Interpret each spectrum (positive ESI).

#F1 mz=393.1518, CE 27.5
[70.0659,148] (C4H8N+)
[72.0816,112] (C4H10N+)
[84.0814,98] (C5H10N+)
[86.0971,98] (C5H12N+)
[216.0881,1000]
[225.0645,112]
[230.1038,90]
[240.0879,538]
[300.1091,526] (C14H14N5O3+ loss of C2H7NO3)
[393.1503,249] (precursor)
ID: [M+H]+ of C16H20N6O6; best candidate, uncertain: COC(=O)NC(C(=O)OC)C(O)Cc1c(C)nc2n(C)c3nc[nH]c3c(=O)n12. Likely class: Carboxylic acids and derivatives. (p = 0.66).
Chance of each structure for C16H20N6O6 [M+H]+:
- COC(=O)NC(C(=O)OC)C(O)Cc1c(C)nc2n(C)c3nc[nH]c3c(=O)n12 (0.66)
- none of these (0.34)

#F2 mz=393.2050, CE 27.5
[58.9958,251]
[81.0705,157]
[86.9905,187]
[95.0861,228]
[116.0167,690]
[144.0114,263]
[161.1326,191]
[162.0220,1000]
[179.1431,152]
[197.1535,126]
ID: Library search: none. Candidate ion formulas, none certain: C17H33N2O6S+ (79% of fragment height). The first would be C17H32N2O6S as [M+H]+. Assuming C17H33N2O6S+: fragment formulas: 197.1535 C12H21O2+, 179.1431 C12H19O+, 162.0220 C5H8NO3S+, 161.1326 C12H17+, 144.0114 C5H6NO2S+, 116.0167 C4H6NOS+, 95.0861 C7H11+, 86.9905 C3H3OS+, 81.0705 C6H9+, 58.9958 C2H3S+.

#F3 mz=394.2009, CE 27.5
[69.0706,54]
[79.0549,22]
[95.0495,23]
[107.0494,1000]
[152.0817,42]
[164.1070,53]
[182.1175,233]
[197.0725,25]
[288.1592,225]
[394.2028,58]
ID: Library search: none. No formula scored well. Low-mass fragments fit 164.1070 C10H14NO+, 107.0494 C7H7O+.

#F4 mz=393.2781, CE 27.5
[81.0705,664] (C6H9+)
[91.0547,607] (C7H7+)
[93.0704,834] (C7H9+)
[95.0497,634] (C6H7O+)
[95.0860,613] (C7H11+)
[105.0702,1000] (C8H9+)
[107.0858,522] (C8H11+)
[119.0857,881] (C9H11+)
[133.1012,605] (C10H13+)
[145.1009,623] (C11H13+)
ID: C27H37O2+; most likely C27H36O2 as [M+H]+. No structure assigned. Likely class: Prenol lipids. (p = 0.74).
Chance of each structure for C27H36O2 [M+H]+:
- 3-hydroxy-10'-apo-alpha-carotenal, CC(C=CC=O)=CC=CC=C(C)C=CC=C(C)C=CC1C(C)=CC(O)CC1(C)C (0.37)
- none of these (0.63)

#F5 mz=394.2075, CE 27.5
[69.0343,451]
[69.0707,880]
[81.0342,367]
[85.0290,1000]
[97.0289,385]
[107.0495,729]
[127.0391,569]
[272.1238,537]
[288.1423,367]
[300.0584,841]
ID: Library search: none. No formula scored well. Low-mass fragments fit 127.0391 C6H7O3+, 107.0495 C7H7O+, 97.0289 C5H5O2+, 85.0290 C4H5O2+, 81.0342 C5H5O+.

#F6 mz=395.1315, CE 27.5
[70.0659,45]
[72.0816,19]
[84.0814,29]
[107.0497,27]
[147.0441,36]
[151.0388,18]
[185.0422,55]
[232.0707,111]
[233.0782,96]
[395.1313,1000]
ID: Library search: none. No formula scored well. Low-mass fragments fit 107.0497 C7H7O+, 84.0814 C5H10N+. Often a marker: 84.0814 (lysine or pipecolate immonium); isomers are possible.

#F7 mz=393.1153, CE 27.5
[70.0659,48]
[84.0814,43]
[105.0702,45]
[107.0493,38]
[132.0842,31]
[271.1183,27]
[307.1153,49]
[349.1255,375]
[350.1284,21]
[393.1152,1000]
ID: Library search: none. No formula scored well. Precursor loses CO2 to 349.1255, C3H2O3 to 307.1153. Low-mass fragments fit 107.0493 C7H7O+, 105.0702 C8H9+, 84.0814 C5H10N+.

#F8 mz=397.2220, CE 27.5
[69.0344,324] (C4H5O+)
[69.0707,440] (C5H9+)
[85.0291,603] (C4H5O2+)
[105.0703,292] (C8H9+)
[119.0859,1000] (C9H11+)
[133.1014,502] (C10H13+)
[147.0805,425] (C10H11O+)
[161.0963,402] (C11H13O+)
[199.1484,550] (C15H19+)
[217.1588,970] (C15H21O+)
ID: C21H33O7+; most likely C21H32O7 as [M+H]+. No structure assigned. (p = 0.90).

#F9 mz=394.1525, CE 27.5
[57.0707,299] (C4H9+)
[69.0706,1000] (C5H9+)
[115.0756,369] (C6H11O2+)
[126.9945,110] (C6H4ClO+)
[129.0103,169] (C6H6ClO+)
[141.0101,194] (C7H6ClO+)
[155.0255,81] (C8H8ClO+)
[197.0727,622] (C11H14ClO+)
[336.1107,347]
[376.1415,117]
ID: C19H25ClN3O4+; most likely C19H24ClN3O4 as [M+H]+. No structure assigned. Likely class: Phenol ethers. (p = 0.77).

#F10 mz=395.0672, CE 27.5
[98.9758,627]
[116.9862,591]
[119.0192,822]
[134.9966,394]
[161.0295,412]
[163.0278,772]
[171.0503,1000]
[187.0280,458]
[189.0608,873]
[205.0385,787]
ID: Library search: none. No formula scored well.

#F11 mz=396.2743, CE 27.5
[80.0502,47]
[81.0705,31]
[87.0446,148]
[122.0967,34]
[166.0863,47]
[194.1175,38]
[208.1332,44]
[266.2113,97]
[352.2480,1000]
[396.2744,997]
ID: Composition C22H38NO5+; not identified further.

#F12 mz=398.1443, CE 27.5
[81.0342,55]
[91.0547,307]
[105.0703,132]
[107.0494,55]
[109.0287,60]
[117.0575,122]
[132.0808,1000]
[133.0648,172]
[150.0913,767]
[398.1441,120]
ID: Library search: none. Candidate ion formulas, none certain: C18H24NO9+ (92% of fragment height). The first would be C18H20O9 as [M+NH4]+. Assuming C18H24NO9+: peaks explained: 150.0913 C9H12NO+, 133.0648 C9H9O+, 109.0287 C6H5O2+, 107.0494 C7H7O+, 105.0703 C8H9+, 91.0547 C7H7+, 81.0342 C5H5O+.

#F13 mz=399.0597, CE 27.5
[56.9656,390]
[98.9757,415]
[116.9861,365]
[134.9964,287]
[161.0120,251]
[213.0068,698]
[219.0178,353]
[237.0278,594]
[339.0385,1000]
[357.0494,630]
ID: Likely calcium adduct ion: CaC15H19O10+. (p = 0.56).

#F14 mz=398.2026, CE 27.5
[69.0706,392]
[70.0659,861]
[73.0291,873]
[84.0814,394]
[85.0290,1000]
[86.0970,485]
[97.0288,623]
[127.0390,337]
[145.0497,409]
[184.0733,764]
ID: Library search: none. No formula scored well. Low-mass fragments fit 145.0497 C6H9O4+, 127.0390 C6H7O3+, 97.0288 C5H5O2+, 86.0970 C5H12N+, 85.0290 C4H5O2+, 84.0814 C5H10N+, 73.0291 C3H5O2+. Often a marker: 84.0814 (lysine or pipecolate immonium); isomers are possible.

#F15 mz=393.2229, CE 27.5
[69.0706,184] (C5H9+)
[70.0659,298] (C4H8N+)
[72.0815,270] (C4H10N+)
[84.0814,143] (C5H10N+)
[86.0970,1000] (C5H12N+)
[114.0916,367] (C6H12NO+)
[120.0809,380] (C8H10N+)
[128.1071,841] (C7H14NO+)
[200.1392,176]
[273.1809,518] (C13H25N2O4+)
ID: C17H33N2O8+; most likely C17H32N2O8 as [M+H]+. No structure assigned. Likely class: Carboxylic acids and derivatives. (p = 0.83).

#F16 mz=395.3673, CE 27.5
[69.0708,177] (C5H9+)
[81.0707,283] (C6H9+)
[91.0548,160] (C7H7+)
[95.0861,243] (C7H11+)
[105.0701,187] (C8H9+)
[107.0860,164] (C8H11+)
[109.1015,192] (C8H13+)
[145.1013,197] (C11H13+)
[159.1169,257] (C12H15+)
[395.3672,1000] (precursor)
ID: C29H47+; most likely C29H50O2 as [M+H-2H2O]+. No structure assigned. Likely class: Steroids and steroid derivatives. (p = 0.84).

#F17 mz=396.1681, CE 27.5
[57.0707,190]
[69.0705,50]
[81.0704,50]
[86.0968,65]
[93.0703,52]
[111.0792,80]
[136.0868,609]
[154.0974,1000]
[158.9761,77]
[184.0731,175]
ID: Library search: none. No formula scored well. Low-mass fragments fit 136.0868 C7H10N3+, 93.0703 C7H9+, 86.0968 C5H12N+.

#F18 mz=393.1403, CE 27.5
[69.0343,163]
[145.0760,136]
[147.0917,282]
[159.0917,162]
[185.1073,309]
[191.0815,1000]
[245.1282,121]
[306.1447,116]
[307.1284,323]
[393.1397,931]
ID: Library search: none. No formula scored well. Precursor loses C12H20O10 to 69.0343. Low-mass fragments fit 159.0917 C10H11N2+, 147.0917 C9H11N2+, 145.0760 C9H9N2+. Often a marker: 159.0917 (tryptophan immonium); isomers are possible.

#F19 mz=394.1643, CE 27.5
[69.0707,911] (C5H9+)
[84.0450,540] (C4H6NO+)
[116.0167,592] (C4H6NOS+)
[130.0500,432] (C5H8NO3+)
[145.0686,400] (C7H13OS+)
[162.0220,1000] (C5H8NO3S+)
[230.0847,400] (C10H16NO3S+)
[248.0952,990] (C10H18NO4S+)
[265.1216,356] (C10H21N2O4S+)
[319.1327,284] (C13H23N2O5S+ loss of C2H5NO2)
ID: Tentatively NC(CCC(=O)NC(CSCCCCCO)C(=O)NCC(=O)O)C(=O)O or a related isomer (C15H27N3O7S, [M+H]+). Likely class: Carboxylic acids and derivatives. (p = 0.51).
Chance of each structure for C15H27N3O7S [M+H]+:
- NC(CCC(=O)NC(CSCCCCCO)C(=O)NCC(=O)O)C(=O)O (0.11)
- CCCC(O)CSCC(NC(=O)CCC(N)C(=O)O)C(=O)NCC(=O)O (0.06)
- none of these (0.83)

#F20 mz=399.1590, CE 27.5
[107.0495,1000] (C7H7O+)
[121.0650,84] (C8H9O+)
[233.0965,70] (C17H13O+)
[235.0755,80] (C16H11O2+)
[261.0911,156] (C18H13O2+)
[273.0905,77]
[275.1068,119] (C19H15O2+)
[291.1012,99]
[353.1170,90]
[381.1485,75] (C26H21O3+ loss of H2O)
ID: Best ion formula, uncertain: C26H23O4+. (p = 0.59).

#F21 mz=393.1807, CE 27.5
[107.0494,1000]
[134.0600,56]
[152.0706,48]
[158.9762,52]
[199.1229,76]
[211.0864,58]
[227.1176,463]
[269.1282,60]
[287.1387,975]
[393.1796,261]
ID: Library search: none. No formula scored well. Low-mass fragments fit 134.0600 C8H8NO+, 107.0494 C7H7O+.

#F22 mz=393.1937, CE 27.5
[57.0707,385] (C4H9+)
[69.0706,171] (C5H9+)
[84.0814,178] (C5H10N+)
[112.0760,243] (C6H10NO+)
[125.0154,1000] (C7H6Cl+)
[139.0308,249] (C8H8Cl+)
[155.0814,322] (C7H11N2O2+)
[165.0465,141] (C10H10Cl+)
[375.1828,319]
[393.1940,176] (precursor)
ID: C21H30ClN2O3+; most likely C21H29ClN2O3 as [M+H]+. No structure assigned. (p = 0.81).

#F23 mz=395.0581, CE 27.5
[56.9657,43]
[84.0814,62]
[117.0337,48] (C8H5O+)
[135.0441,114] (C8H7O2+)
[145.0285,81] (C9H5O2+)
[163.0390,422] (C9H7O3+)
[185.0213,151] (C9H6NaO3+)
[221.0303,59] (C7H9O8+)
[233.0267,1000] (C6H10NaO8+)
[395.0582,368] (precursor)
ID: [M+Na]+ of C15H16O11; best candidate, uncertain: 2-O-caffeoylglucaric acid, O=C(C=Cc1ccc(O)c(O)c1)OC(C(=O)O)C(O)C(O)C(O)C(=O)O. Likely class: Organooxygen compounds. (p = 0.57).
Chance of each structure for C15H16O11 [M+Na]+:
- 2-O-caffeoylglucaric acid, O=C(C=Cc1ccc(O)c(O)c1)OC(C(=O)O)C(O)C(O)C(O)C(=O)O (0.57)
- O=C(C=Cc1ccc(O)c(O)c1)OC(=O)C(O)C(O)C(O)C(O)C(=O)O (0.04)
- none of these (0.39)

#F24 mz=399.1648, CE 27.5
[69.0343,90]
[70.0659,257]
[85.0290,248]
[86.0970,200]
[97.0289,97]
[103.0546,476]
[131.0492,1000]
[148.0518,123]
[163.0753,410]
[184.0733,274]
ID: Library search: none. No formula scored well. Low-mass fragments fit 103.0546 C8H7+, 97.0289 C5H5O2+, 86.0970 C5H12N+, 85.0290 C4H5O2+.

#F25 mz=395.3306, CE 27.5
[57.0707,216] (C4H9+)
[69.0706,1000] (C5H9+)
[81.0706,144] (C6H9+)
[83.0861,278] (C6H11+)
[157.1008,103] (C12H13+)
[211.1477,108]
[251.1789,101]
[293.2262,106]
[377.3198,166]
[395.3283,290] (precursor)
ID: C28H43O+; most likely C28H42O as [M+H]+. No structure assigned. Likely class: Steroids and steroid derivatives. (p = 0.76).
Chance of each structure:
- CC(C)C(C)C=CC(C)C1CC=C2C3=C(CCC21C)C1(C)CCC(O)CC1=CC3 as [M+H]+ (0.34)
- Cerevisterol, CC(C)C(C)C=CC(C)C1CCC2C3=CC(O)C4(O)CC(O)CCC4(C)C3CCC21C as [M+H-2H2O]+ (0.14)
- none of these (0.52)

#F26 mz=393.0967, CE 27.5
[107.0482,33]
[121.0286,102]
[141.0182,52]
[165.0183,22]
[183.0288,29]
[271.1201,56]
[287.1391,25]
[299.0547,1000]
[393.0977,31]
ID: Composition C22H17O7+; not identified further.

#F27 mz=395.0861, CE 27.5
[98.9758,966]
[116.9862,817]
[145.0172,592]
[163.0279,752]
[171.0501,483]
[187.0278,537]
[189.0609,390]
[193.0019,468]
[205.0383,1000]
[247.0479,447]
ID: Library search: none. No formula scored well.

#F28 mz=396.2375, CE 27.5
[62.0608,149] (C2H8NO+)
[107.0494,1000] (C7H7O+)
[136.0617,111] (C4H10NO4+)
[190.1085,163] (C8H16NO4+)
[210.1487,269] (C12H20NO2+)
[228.1592,427] (C12H22NO3+)
[234.1347,199] (C10H20NO5+)
[246.1698,545] (C12H24NO4+)
[272.1854,662]
[290.1960,282]
ID: C21H34NO6+; most likely C21H33NO6 as [M+H]+. No structure assigned. (p = 0.84).

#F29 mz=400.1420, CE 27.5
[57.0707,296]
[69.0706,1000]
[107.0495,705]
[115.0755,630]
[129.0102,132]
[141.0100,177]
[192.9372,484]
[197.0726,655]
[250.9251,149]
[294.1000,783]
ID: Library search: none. No formula scored well. Low-mass fragments fit 115.0755 C6H11O2+, 107.0495 C7H7O+.

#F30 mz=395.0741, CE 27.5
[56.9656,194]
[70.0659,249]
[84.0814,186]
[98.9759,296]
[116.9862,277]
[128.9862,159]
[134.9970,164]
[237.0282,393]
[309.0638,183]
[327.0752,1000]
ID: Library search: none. No formula scored well. Low-mass fragments fit 84.0814 C5H10N+. Often a marker: 84.0814 (lysine or pipecolate immonium); isomers are possible.

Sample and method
Source given for the study: Cucurbita moschata
Mass spectrometer: Q Exactive
Title: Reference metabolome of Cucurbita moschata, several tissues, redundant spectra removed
